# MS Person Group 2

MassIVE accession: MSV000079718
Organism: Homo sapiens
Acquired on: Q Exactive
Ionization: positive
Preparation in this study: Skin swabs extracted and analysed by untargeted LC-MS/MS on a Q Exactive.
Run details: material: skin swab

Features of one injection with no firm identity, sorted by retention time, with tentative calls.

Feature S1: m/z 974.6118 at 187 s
87.0446=26% "C4H7O2+"
89.0603=100% "C4H9O2+"
90.0635=4%
103.0758=86% "C5H11O2+"
104.0791=4%
107.0707=2%
113.0601=3%
117.0913=11% "C6H13O2+"
131.0703=7% "C6H11O3+"
133.0860=59% "C6H13O3+"
134.0892=4%
147.1016=29% "C7H15O3+"
148.1048=2%
161.1174=3%
175.0965=4%
177.1122=16% "C8H17O4+"
447.3461=3%
974.6082=2% "precursor"
What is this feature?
C43H92NO22+; most likely C43H88O22 as [M+NH4]+. No structure assigned.
Candidates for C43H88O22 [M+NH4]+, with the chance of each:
  44% COCCOCCOCCOCCOCCOCCOCCOCCOCCOCCOCCOCCOCCOCCOCCOCCOCCOCCOCCOCCOCCO
  56% none of these

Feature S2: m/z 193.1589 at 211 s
81.0704=6% "C6H9+ (C7H12O lost)"
93.0703=16% "C7H9+ (C6H12O lost)"
95.0860=6% "C7H11+ (C6H10O lost)"
105.0702=10% "C8H9+ (C5H12O lost)"
107.0859=22% "C8H11+ (C5H10O lost)"
119.0857=17% "C9H11+ (C4H10O lost)"
123.1170=5% "C9H15+ (C4H6O lost)"
133.0649=5%
133.1013=34% "C10H13+ (C3H8O lost)"
134.1045=5%
135.1168=100% "C10H15+ (C3H6O lost)"
136.1201=12%
137.0961=5% "C9H13O+ (C4H8 lost)"
147.1168=5% "C11H15+ (C2H6O lost)"
161.0596=8%
175.1481=42% "C13H19+ (H2O lost)"
176.1514=7%
193.1586=20% "precursor"
Annotation?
C13H21O+; most likely C13H20O as [M+H]+. No structure assigned.
Candidates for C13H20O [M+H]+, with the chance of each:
  10% Ionone, CC(=O)C=CC1C(C)=CCCC1(C)C
  5% 1-(3-methyl-6-prop-1-en-2-ylcyclohex-2-en-1-yl)propan-2-one, C=C(C)C1CCC(C)=CC1CC(C)=O
  4% pseudoionone, CC(=O)C=CC=C(C)CCC=C(C)C
  81% none of these

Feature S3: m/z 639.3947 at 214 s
79.0549=3% "C6H7+"
80.0550=2%
81.0349=3%
83.0498=2% "C5H7O+"
87.0446=5% "C4H7O2+"
89.0602=14% "C4H9O2+"
91.0557=2%
93.0714=2%
95.0496=3% "C6H7O+"
95.0861=2% "C7H11+"
102.0681=3%
105.0703=2% "C8H9+"
133.0860=8% "C6H13O3+"
167.0706=2% "C9H11O3+"
177.1120=3% "C8H17O4+"
181.0498=3% "C9H9O4+"
184.0761=3%
639.3931=100% "precursor"
Best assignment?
Tentative composition C29H60NaO13+. This ion alone may not settle the call.
